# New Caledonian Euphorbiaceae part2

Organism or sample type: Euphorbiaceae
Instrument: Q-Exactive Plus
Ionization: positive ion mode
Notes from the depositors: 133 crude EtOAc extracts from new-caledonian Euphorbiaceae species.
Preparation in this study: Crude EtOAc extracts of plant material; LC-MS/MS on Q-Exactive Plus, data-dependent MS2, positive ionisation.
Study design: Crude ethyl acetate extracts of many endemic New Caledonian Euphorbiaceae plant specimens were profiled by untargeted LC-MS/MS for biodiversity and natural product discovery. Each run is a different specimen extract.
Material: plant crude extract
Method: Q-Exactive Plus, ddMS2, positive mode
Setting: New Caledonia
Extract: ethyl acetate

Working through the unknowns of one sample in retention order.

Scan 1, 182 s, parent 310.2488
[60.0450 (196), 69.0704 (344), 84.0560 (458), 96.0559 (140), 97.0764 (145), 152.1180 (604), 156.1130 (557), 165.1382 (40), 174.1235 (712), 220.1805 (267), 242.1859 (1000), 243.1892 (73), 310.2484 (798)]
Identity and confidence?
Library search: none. Formula: undetermined. Low-mass fragments fit 174.1235 C7H16N3O2+, 156.1130 C7H14N3O+, 152.1180 C8H14N3+, 97.0764 C5H9N2+, 96.0559 C4H6N3+, 84.0560 C3H6N3+, 69.0704 C5H9+, 60.0450 C2H6NO+.

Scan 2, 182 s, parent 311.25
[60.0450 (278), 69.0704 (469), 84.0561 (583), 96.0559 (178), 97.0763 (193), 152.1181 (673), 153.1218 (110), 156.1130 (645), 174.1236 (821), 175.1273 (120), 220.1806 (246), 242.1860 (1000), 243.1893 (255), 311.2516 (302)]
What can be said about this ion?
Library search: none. Formula: undetermined. Low-mass fragments fit 97.0763 C5H9N2+, 96.0559 C4H6N3+, 84.0561 C3H6N3+, 69.0704 C5H9+, 60.0450 C2H6NO+.

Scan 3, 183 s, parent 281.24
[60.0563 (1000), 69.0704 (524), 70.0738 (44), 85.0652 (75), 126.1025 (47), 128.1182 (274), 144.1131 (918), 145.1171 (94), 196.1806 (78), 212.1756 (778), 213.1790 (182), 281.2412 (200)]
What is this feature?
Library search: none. Formula: undetermined. Low-mass fragments fit 69.0704 C5H9+.

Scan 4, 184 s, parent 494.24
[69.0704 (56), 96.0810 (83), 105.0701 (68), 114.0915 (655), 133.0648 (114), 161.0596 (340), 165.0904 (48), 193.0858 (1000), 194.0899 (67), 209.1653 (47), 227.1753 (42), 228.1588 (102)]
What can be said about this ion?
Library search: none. Formula: undetermined. Low-mass fragments fit 114.0915 C6H12NO+, 105.0701 C8H9+, 96.0810 C6H10N+, 69.0704 C5H9+.

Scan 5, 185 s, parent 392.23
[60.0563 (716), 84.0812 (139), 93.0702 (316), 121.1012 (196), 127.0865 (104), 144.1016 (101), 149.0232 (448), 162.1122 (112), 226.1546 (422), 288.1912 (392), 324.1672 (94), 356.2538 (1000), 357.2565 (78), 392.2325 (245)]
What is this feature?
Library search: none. Formula: undetermined. Low-mass fragments fit 127.0865 C6H11N2O+, 121.1012 C9H13+, 93.0702 C7H9+, 84.0812 C5H10N+.

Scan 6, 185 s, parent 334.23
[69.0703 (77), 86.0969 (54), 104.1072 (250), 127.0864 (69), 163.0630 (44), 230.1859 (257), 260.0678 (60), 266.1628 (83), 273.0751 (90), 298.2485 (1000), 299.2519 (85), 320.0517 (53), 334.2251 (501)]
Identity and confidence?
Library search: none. Formula: undetermined. Low-mass fragments fit 127.0864 C6H11N2O+, 104.1072 C5H14NO+, 86.0969 C5H12N+, 69.0703 C5H9+. Possible markers: 104.1072 (choline).

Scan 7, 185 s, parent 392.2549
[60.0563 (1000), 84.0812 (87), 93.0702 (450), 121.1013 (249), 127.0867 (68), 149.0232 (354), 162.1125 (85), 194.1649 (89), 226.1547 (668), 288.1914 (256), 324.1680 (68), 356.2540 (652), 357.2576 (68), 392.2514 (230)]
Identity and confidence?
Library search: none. Formula: undetermined. Low-mass fragments fit 162.1125 C7H16NO3+, 127.0867 C6H11N2O+, 121.1013 C9H13+, 93.0702 C7H9+, 84.0812 C5H10N+.

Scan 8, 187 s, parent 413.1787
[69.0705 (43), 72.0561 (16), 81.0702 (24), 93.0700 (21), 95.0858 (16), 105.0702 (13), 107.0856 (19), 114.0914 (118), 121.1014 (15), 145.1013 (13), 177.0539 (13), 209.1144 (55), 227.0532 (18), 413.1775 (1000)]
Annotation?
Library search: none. Formula: undetermined. Low-mass fragments fit 145.1013 C11H13+, 121.1014 C9H13+, 114.0914 C6H12NO+, 107.0856 C8H11+, 105.0702 C8H9+, 95.0858 C7H11+, 93.0700 C7H9+, 81.0702 C6H9+, 72.0561 C2H6N3+, 69.0705 C5H9+.

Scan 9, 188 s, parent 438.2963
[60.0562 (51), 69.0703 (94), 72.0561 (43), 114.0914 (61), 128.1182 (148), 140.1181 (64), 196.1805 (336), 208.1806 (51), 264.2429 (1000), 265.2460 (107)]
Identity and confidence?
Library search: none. Formula: undetermined. Low-mass fragments fit 140.1181 C7H14N3+, 128.1182 C6H14N3+, 114.0914 C6H12NO+, 69.0703 C5H9+.

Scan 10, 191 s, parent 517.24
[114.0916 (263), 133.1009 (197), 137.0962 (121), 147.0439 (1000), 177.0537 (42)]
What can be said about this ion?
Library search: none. Formula: undetermined. Low-mass fragments fit 137.0962 C9H13O+, 133.1009 C10H13+, 114.0916 C6H12NO+.

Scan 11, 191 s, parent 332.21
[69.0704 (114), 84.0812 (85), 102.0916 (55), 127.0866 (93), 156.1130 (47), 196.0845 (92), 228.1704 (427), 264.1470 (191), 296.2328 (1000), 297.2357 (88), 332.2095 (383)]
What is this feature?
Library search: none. Formula: undetermined. Low-mass fragments fit 127.0866 C6H11N2O+, 102.0916 C5H12NO+, 84.0812 C5H10N+, 69.0704 C5H9+.

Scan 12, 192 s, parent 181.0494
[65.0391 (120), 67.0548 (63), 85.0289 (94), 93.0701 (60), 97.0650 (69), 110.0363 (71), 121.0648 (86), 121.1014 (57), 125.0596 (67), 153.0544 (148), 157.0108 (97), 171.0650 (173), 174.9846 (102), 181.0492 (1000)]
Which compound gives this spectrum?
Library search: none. Formula: undetermined. Low-mass fragments fit 125.0596 C7H9O2+, 121.0648 C8H9O+, 93.0701 C7H9+, 85.0289 C4H5O2+, 67.0548 C5H7+, 65.0391 C5H5+.

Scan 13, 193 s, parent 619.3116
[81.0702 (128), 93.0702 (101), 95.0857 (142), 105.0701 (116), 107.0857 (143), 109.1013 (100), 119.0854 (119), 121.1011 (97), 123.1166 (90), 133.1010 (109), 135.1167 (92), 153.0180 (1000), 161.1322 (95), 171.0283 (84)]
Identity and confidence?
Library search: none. Formula: undetermined. Low-mass fragments fit 161.1322 C12H17+, 135.1167 C10H15+, 133.1010 C10H13+, 123.1166 C9H15+, 121.1011 C9H13+, 119.0854 C9H11+, 109.1013 C8H13+, 107.0857 C8H11+, 105.0701 C8H9+, 95.0857 C7H11+, 93.0702 C7H9+, 81.0702 C6H9+.

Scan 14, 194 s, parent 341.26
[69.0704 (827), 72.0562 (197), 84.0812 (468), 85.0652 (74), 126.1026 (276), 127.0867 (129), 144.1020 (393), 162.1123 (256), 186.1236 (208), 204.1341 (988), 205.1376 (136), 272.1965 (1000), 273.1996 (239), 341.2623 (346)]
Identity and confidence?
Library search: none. Formula: undetermined. Low-mass fragments fit 127.0867 C6H11N2O+, 126.1026 C6H12N3+, 85.0652 C5H9O+, 84.0812 C5H10N+, 72.0562 C2H6N3+, 69.0704 C5H9+. Possible markers: 84.0812 (lysine or pipecolate immonium).

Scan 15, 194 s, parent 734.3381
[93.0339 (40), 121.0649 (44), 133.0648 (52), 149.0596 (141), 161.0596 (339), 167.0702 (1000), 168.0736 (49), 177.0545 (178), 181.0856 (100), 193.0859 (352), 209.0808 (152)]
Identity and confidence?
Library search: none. Formula: undetermined.

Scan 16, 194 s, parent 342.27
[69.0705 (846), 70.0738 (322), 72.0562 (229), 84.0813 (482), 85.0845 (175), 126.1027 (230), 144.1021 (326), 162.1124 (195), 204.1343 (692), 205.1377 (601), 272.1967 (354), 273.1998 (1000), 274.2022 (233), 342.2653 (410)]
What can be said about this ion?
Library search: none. Formula: undetermined. Low-mass fragments fit 126.1027 C6H12N3+, 84.0813 C5H10N+, 69.0705 C5H9+. Possible markers: 84.0813 (lysine or pipecolate immonium).

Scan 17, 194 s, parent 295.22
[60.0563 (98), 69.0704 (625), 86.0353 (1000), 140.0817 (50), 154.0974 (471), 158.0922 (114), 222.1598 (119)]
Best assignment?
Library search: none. Formula: undetermined. Low-mass fragments fit 69.0704 C5H9+.

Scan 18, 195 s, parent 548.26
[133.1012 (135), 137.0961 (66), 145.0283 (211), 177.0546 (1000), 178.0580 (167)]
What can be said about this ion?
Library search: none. Formula: undetermined. Low-mass fragments fit 137.0961 C9H13O+, 133.1012 C10H13+.

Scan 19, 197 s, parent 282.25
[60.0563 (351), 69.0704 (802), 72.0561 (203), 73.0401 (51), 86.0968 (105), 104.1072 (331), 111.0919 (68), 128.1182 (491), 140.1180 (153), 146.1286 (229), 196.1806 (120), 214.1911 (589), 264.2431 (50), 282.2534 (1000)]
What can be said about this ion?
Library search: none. Formula: undetermined. Low-mass fragments fit 146.1286 C6H16N3O+, 104.1072 C5H14NO+, 86.0968 C5H12N+, 73.0401 C2H5N2O+, 72.0561 C2H6N3+, 69.0704 C5H9+. Possible markers: 104.1072 (choline).

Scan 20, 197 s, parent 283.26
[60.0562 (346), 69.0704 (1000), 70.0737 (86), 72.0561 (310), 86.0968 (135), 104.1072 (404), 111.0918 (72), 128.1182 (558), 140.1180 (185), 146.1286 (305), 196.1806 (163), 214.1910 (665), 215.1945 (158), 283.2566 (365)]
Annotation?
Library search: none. Formula: undetermined. Low-mass fragments fit 140.1180 C7H14N3+, 128.1182 C6H14N3+, 72.0561 C2H6N3+, 69.0704 C5H9+.

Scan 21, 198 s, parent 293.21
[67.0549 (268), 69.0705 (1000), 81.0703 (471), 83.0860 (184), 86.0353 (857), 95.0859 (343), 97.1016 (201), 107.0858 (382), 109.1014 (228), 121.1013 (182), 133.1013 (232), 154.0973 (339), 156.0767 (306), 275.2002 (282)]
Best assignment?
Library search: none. Formula: undetermined. Low-mass fragments fit 154.0973 C7H12N3O+, 133.1013 C10H13+, 121.1013 C9H13+, 109.1014 C8H13+, 107.0858 C8H11+, 97.1016 C7H13+, 95.0859 C7H11+, 83.0860 C6H11+, 81.0703 C6H9+, 69.0705 C5H9+, 67.0549 C5H7+.

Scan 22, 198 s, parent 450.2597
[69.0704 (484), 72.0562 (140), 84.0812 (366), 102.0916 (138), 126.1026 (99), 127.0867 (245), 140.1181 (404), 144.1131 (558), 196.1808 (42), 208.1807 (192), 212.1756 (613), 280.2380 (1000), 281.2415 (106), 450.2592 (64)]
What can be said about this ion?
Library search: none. Formula: undetermined. Low-mass fragments fit 144.1131 C6H14N3O+, 140.1181 C7H14N3+, 127.0867 C6H11N2O+, 126.1026 C6H12N3+, 102.0916 C5H12NO+, 84.0812 C5H10N+, 69.0704 C5H9+. Possible markers: 84.0812 (lysine or pipecolate immonium).

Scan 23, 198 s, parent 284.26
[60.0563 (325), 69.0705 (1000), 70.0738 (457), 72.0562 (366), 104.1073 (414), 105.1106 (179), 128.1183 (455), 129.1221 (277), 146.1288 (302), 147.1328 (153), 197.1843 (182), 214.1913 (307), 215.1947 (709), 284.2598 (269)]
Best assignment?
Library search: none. Formula: undetermined. Low-mass fragments fit 104.1073 C5H14NO+, 69.0705 C5H9+. Possible markers: 104.1073 (choline).

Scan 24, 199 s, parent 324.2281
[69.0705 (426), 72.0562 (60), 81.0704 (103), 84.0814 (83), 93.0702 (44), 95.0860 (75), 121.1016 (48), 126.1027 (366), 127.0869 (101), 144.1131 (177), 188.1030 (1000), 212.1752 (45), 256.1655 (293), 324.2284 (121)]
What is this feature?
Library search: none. Formula: undetermined. Low-mass fragments fit 144.1131 C6H14N3O+, 127.0869 C6H11N2O+, 126.1027 C6H12N3+, 95.0860 C7H11+, 84.0814 C5H10N+, 81.0704 C6H9+, 69.0705 C5H9+.

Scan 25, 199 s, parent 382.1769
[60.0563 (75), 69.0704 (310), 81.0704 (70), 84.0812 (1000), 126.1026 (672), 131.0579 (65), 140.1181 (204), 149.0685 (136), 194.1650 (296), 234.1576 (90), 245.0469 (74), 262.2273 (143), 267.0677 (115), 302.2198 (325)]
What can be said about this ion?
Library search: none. Formula: undetermined. Low-mass fragments fit 140.1181 C7H14N3+, 126.1026 C6H12N3+, 84.0812 C5H10N+, 81.0704 C6H9+, 69.0704 C5H9+. Possible markers: 84.0812 (lysine or pipecolate immonium).

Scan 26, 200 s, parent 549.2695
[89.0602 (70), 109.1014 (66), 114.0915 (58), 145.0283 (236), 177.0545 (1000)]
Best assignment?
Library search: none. Formula: undetermined. Low-mass fragments fit 114.0915 C6H12NO+, 109.1014 C8H13+, 89.0602 C4H9O2+.

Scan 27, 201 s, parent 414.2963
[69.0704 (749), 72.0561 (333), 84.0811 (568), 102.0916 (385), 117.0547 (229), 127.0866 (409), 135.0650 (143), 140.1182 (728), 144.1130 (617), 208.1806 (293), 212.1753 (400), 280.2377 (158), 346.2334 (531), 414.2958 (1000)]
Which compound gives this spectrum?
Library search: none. Formula: undetermined. Low-mass fragments fit 144.1130 C6H14N3O+, 140.1182 C7H14N3+, 127.0866 C6H11N2O+, 117.0547 C5H9O3+, 102.0916 C5H12NO+, 84.0811 C5H10N+, 72.0561 C2H6N3+, 69.0704 C5H9+. Possible markers: 84.0811 (lysine or pipecolate immonium).

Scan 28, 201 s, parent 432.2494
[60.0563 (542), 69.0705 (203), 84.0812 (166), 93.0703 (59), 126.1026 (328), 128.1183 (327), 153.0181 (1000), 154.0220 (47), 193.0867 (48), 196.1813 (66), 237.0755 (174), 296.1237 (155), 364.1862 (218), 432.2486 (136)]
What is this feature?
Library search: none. Formula: undetermined. Low-mass fragments fit 128.1183 C6H14N3+, 126.1026 C6H12N3+, 93.0703 C7H9+, 84.0812 C5H10N+, 69.0705 C5H9+. Possible markers: 84.0812 (lysine or pipecolate immonium).

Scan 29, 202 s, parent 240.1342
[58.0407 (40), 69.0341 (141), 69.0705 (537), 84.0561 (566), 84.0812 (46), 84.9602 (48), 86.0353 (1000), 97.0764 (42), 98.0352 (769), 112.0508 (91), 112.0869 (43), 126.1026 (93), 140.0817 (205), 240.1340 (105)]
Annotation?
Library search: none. Formula: undetermined. Low-mass fragments fit 140.0817 C6H10N3O+, 126.1026 C6H12N3+, 112.0508 C4H6N3O+, 98.0352 C3H4N3O+, 84.0561 C3H6N3+, 69.0705 C5H9+, 69.0341 C4H5O+.
